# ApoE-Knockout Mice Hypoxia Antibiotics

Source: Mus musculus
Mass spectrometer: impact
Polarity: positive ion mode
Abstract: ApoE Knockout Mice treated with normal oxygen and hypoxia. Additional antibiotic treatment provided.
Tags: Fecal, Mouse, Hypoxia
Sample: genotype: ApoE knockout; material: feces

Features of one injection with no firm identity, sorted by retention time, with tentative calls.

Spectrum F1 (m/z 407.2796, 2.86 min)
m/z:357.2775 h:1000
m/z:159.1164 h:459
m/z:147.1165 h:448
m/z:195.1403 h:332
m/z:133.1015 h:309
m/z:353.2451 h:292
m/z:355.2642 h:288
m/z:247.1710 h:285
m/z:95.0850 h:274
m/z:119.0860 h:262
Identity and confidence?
Tentative composition C24H39O5+. Estimated probability 0.84.
Assigned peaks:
95.0850 C7H11+
119.0860 C9H11+
133.1015 C10H13+
147.1165 C11H15+
159.1164 C12H15+
247.1710 C16H23O2+

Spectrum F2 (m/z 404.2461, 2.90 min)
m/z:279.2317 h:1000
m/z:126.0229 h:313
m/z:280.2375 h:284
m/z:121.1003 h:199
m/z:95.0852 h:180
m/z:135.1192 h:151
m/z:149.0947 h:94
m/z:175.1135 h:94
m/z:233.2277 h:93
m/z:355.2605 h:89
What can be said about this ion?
A weak lead: FA 18:2;O amide of taurine, C20H37NO5S, [M+H]+. Estimated probability 0.85.
Assigned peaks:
95.0852 C7H11+
126.0229 C2H8NO3S+
233.2277 C17H29+
279.2317 C18H31O2+

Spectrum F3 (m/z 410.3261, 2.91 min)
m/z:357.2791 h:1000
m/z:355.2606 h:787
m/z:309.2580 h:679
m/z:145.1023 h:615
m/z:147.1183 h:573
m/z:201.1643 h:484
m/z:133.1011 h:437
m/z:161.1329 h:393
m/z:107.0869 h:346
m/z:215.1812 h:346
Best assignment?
[M+NH4]+ of C24H40O4; a weak lead is Deoxycholic acid, CC(CCC(=O)O)C1CCC2C3CCC4CC(O)CCC4(C)C3CC(O)C12C or something close to it. Estimated probability 0.62.
Ranked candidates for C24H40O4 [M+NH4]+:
Deoxycholic acid, CC(CCC(=O)O)C1CCC2C3CCC4CC(O)CCC4(C)C3CC(O)C12C, p=0.06
CC(CCC(=O)O)C1CCC2C3CCC4CC(O)CCC4(C)C3C(O)CC12C, p=0.05
11beta,12beta-Dihydroxy-5beta-cholan-24-oic Acid, CC(CCC(=O)O)C1CCC2C3CCC4CCCCC4(C)C3C(O)C(O)C12C, p=0.04
3-keto Petromyzonol, CC(CCCO)C1CCC2C3C(O)CC4CC(=O)CCC4(C)C3CC(O)C12C, p=0.04
CC(CCC(=O)O)C1CC(O)C2C3CCC4CC(O)CCC4(C)C3CCC12C, p=0.03
something else, p=0.78
Assigned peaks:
107.0869 C8H11+
133.1011 C10H13+
145.1023 C11H13+
147.1183 C11H15+
161.1329 C12H17+
201.1643 C15H21+
215.1812 C16H23+
309.2580 C23H33+
357.2791 C24H37O2+

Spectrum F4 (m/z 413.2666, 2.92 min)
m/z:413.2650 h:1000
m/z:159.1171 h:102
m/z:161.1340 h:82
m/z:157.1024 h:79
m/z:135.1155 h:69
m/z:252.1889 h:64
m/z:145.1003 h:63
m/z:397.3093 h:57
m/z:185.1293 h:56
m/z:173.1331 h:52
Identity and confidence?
C24H38NaO4+; most likely C24H38O4 as [M+Na]+. No structure assigned. This scan alone may not settle the call. Estimated probability 0.83.
Ranked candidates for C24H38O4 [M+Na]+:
Apocholic acid, CC(CCC(=O)O)C1CCC2=C3CCC4CC(O)CCC4(C)C3CC(O)C21C, p=0.42
3beta,6beta-Dihydroxychol-4-en-24-oic Acid, CC(CCC(=O)O)C1CCC2C3CC(O)C4=CC(O)CCC4(C)C3CCC12C, p=0.03
something else, p=0.55
Assigned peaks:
157.1024 C12H13+
159.1171 C12H15+
161.1340 C12H17+
173.1331 C13H17+
413.2650 C24H38NaO4+ (precursor)

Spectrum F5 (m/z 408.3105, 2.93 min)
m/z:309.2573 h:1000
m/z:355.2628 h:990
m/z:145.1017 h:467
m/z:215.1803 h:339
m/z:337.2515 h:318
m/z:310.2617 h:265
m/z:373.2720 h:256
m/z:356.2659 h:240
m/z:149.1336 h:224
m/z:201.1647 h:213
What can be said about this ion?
[M+NH4]+ of C24H38O4; best candidate, uncertain: 12-Ketolithocholic acid, CC(CCC(=O)O)C1CCC2C3CCC4CC(O)CCC4(C)C3CC(=O)C12C. Likely class: Steroids and steroid derivatives. Estimated probability 0.57.
Ranked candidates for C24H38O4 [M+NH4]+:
12-Ketolithocholic acid, CC(CCC(=O)O)C1CCC2C3CCC4CC(O)CCC4(C)C3CC(=O)C12C, p=0.57
7beta-Hydroxy-12-oxo-5beta-cholan-24-oic Acid, CC(CCC(=O)O)C1CCC2C3C(O)CC4CCCCC4(C)C3CC(=O)C12C, p=0.07
3a,7k-chenodeoxy-cholic-acid, CC(CCC(=O)O)C1CCC2C3C(=O)CC4CC(O)CCC4(C)C3CCC12C, p=0.06
something else, p=0.30
Assigned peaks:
145.1017 C11H13+
149.1336 C11H17+
201.1647 C15H21+
215.1803 C16H23+
309.2573 C23H33+
337.2515 C24H33O+
355.2628 C24H35O2+
373.2720 C24H37O3+

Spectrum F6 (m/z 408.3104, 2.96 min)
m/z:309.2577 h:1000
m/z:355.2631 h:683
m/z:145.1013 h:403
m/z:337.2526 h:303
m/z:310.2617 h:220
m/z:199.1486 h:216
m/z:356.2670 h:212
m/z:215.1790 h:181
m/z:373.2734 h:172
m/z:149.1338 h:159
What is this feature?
[M+NH4]+ of C24H38O4; best candidate, uncertain: 12-Ketolithocholic acid, CC(CCC(=O)O)C1CCC2C3CCC4CC(O)CCC4(C)C3CC(=O)C12C. Likely class: Steroids and steroid derivatives. Estimated probability 0.56.
Ranked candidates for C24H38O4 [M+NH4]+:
12-Ketolithocholic acid, CC(CCC(=O)O)C1CCC2C3CCC4CC(O)CCC4(C)C3CC(=O)C12C, p=0.56
7beta-Hydroxy-12-oxo-5beta-cholan-24-oic Acid, CC(CCC(=O)O)C1CCC2C3C(O)CC4CCCCC4(C)C3CC(=O)C12C, p=0.07
3a,7k-chenodeoxy-cholic-acid, CC(CCC(=O)O)C1CCC2C3C(=O)CC4CC(O)CCC4(C)C3CCC12C, p=0.06
something else, p=0.31
Assigned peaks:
145.1013 C11H13+
149.1338 C11H17+
199.1486 C15H19+
215.1790 C16H23+
309.2577 C23H33+
337.2526 C24H33O+
355.2631 C24H35O2+
373.2734 C24H37O3+

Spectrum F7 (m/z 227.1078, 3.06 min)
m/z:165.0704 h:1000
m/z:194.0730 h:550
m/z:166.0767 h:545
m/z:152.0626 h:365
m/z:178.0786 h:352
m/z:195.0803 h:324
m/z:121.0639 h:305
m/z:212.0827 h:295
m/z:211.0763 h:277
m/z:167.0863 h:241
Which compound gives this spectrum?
[M+H]+ of C15H14O2; best candidate, uncertain: Pinosylvin methyl ether, COc1cc(O)cc(C=Cc2ccccc2)c1. Likely class: Stilbenes. Estimated probability 0.62.
Ranked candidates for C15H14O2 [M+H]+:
Pinosylvin methyl ether, COc1cc(O)cc(C=Cc2ccccc2)c1, p=0.62
5-methoxy-2-[(E)-2-phenylethenyl]phenol, COc1ccc(C=Cc2ccccc2)c(O)c1, p=0.06
something else, p=0.32
Assigned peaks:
152.0626 C12H8+•
165.0704 C13H9+
167.0863 C13H11+
178.0786 C14H10+•
194.0730 C14H10O+•
195.0803 C14H11O+
211.0763 C14H11O2+
212.0827 C14H12O2+•

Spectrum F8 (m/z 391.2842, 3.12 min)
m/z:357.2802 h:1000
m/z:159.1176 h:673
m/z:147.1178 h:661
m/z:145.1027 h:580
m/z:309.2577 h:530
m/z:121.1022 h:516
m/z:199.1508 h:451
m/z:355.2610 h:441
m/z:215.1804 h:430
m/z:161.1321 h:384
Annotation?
The ion is C24H39O4+. Likely class: Steroids and steroid derivatives. Estimated probability 1.00.
Assigned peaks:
121.1022 C9H13+
147.1178 C11H15+
159.1176 C12H15+
161.1321 C12H17+
215.1804 C16H23+
309.2577 C23H33+

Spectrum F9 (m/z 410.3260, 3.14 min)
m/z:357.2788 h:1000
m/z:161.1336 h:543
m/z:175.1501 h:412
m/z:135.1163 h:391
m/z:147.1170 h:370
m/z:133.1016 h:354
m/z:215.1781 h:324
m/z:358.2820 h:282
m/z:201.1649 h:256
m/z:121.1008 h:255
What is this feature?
Likely Deoxycholic acid, CC(CCC(=O)O)C1CCC2C3CCC4CC(O)CCC4(C)C3CC(O)C12C or a close isomer (C24H40O4, [M+NH4]+). Likely class: Steroids and steroid derivatives. Estimated probability 0.81.
Ranked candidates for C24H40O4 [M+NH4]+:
Deoxycholic acid, CC(CCC(=O)O)C1CCC2C3CCC4CC(O)CCC4(C)C3CC(O)C12C, p=0.39
Hyodeoxycholic acid, CC(CCC(=O)O)C1CCC2C3CC(O)C4CC(O)CCC4(C)C3CCC12C, p=0.08
ChenoDeoxyCholic acid, CC(CCC(=O)O)C1CCC2C3C(O)CC4CC(O)CCC4(C)C3CCC12C, p=0.08
CC(CCC(=O)O)C1CCC2C3CCC4CC(O)CCC4(C)C3C(O)CC12C, p=0.04
11beta,12beta-Dihydroxy-5beta-cholan-24-oic Acid, CC(CCC(=O)O)C1CCC2C3CCC4CCCCC4(C)C3C(O)C(O)C12C, p=0.04
something else, p=0.37
Assigned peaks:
121.1008 C9H13+
133.1016 C10H13+
135.1163 C10H15+
147.1170 C11H15+
161.1336 C12H17+
201.1649 C15H21+
357.2788 C24H37O2+

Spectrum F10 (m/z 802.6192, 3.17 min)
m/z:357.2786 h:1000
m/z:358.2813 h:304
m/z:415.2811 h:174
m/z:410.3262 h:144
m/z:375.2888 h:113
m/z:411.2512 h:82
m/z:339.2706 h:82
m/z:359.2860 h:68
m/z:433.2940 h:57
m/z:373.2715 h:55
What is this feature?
[2M+NH4]+ of C24H40O4; a weak lead is Deoxycholic acid, CC(CCC(=O)O)C1CCC2C3CCC4CC(O)CCC4(C)C3CC(O)C12C or something close to it. Likely class: Steroids and steroid derivatives. This ion alone may not settle the call. Estimated probability 0.50.
Assigned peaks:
339.2706 C24H35O+
357.2786 C24H37O2+
375.2888 C24H39O3+
410.3262 C24H44NO4+
411.2512 C26H35O4+
433.2940 C26H41O5+

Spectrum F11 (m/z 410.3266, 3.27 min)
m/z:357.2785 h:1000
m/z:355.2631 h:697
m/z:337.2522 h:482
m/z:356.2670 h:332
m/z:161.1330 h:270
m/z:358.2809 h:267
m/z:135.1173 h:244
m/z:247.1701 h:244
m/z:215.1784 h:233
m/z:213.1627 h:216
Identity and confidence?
Likely Deoxycholic acid, CC(CCC(=O)O)C1CCC2C3CCC4CC(O)CCC4(C)C3CC(O)C12C or a close isomer (C24H40O4, [M+NH4]+). Likely class: Steroids and steroid derivatives. Estimated probability 0.89.
Ranked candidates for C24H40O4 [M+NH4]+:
Deoxycholic acid, CC(CCC(=O)O)C1CCC2C3CCC4CC(O)CCC4(C)C3CC(O)C12C, p=0.15
Hyodeoxycholic acid, CC(CCC(=O)O)C1CCC2C3CC(O)C4CC(O)CCC4(C)C3CCC12C, p=0.11
ChenoDeoxyCholic acid, CC(CCC(=O)O)C1CCC2C3C(O)CC4CC(O)CCC4(C)C3CCC12C, p=0.07
CC1CCC2(C)C(C1)CC(O)C1C3CCC(C(C)CCC(=O)O)C3C(O)CC12, p=0.06
CC(CCC(=O)O)C1CCC2C3CCC4CC(O)CCC4(C)C3C(O)CC12C, p=0.04
something else, p=0.57
Assigned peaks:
135.1173 C10H15+
161.1330 C12H17+
215.1784 C16H23+
357.2785 C24H37O2+

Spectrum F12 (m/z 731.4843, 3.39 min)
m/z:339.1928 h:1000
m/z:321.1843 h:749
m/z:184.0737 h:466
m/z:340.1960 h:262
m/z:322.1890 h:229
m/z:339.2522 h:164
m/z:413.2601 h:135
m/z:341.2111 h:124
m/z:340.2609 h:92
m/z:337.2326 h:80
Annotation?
Unknown.

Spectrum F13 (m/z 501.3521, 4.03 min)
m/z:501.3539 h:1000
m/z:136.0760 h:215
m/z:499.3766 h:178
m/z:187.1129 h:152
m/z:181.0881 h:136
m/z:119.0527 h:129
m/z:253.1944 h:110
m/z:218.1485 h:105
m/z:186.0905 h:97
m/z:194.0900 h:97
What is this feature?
Tentative composition C29H50NaO5+. This ion alone may not settle the call.

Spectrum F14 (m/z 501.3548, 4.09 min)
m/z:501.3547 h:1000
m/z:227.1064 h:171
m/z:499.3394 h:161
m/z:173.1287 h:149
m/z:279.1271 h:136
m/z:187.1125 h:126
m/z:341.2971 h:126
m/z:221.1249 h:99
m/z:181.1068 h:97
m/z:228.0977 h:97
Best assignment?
Tentative composition C29H50NaO5+. This ion alone may not settle the call.

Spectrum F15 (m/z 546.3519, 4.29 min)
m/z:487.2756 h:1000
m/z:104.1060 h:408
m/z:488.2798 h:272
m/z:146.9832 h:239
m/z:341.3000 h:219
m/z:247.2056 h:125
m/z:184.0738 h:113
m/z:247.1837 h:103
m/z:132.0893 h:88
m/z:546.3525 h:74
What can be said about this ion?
The ion is C26H54NNaO7P+.
